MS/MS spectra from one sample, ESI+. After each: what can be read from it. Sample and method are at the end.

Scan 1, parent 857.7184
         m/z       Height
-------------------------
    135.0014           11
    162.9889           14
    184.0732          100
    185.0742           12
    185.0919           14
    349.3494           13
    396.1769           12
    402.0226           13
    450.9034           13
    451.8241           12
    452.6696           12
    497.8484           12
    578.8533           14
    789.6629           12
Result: Tentative composition C50H99NO7P+. What was isolated is the M+1 isotope of that ion. tR 9.2 min.

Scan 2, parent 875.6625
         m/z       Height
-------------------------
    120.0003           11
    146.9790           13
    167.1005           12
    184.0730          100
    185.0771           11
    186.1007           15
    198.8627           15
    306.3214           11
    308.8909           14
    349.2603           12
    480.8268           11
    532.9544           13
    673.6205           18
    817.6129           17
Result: Tentative composition C51H92N2O7P+. tR 9.1 min.

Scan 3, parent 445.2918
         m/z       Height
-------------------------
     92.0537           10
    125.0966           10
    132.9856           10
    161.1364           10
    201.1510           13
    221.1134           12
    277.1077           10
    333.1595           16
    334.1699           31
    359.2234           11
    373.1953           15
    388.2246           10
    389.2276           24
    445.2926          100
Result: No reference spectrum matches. Formula: undetermined. Mass differences fit C4H8 to 389.2276. By mass alone: 125.0966 C8H13O+. tR 8.9 min.

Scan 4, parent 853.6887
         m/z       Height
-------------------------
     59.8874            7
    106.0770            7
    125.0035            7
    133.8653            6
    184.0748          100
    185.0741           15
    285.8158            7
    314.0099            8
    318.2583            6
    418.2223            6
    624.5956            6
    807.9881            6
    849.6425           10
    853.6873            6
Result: Tentatively the lipid PC O-42:4 (C50H94NO7P, [M+H]+). What was isolated is the M+1 isotope of that ion. tR 9.8 min.

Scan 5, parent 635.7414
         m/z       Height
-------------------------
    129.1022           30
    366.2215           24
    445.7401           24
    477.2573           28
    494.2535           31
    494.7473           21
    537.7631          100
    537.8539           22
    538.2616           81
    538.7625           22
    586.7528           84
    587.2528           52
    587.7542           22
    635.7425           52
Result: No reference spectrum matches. Formula: undetermined. Mass differences fit H3PO4 to 537.7631. tR 3.3 min.

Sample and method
Sample origin: Homo sapiens
MS platform: maXis
Sample: method: C18 reversed-phase, positive ESI, maXis qTOF; material: mouth rinse
Dataset: Cross Sectional CF Sputum Samples
Tags: cystic fibrosis, sputum
Accession: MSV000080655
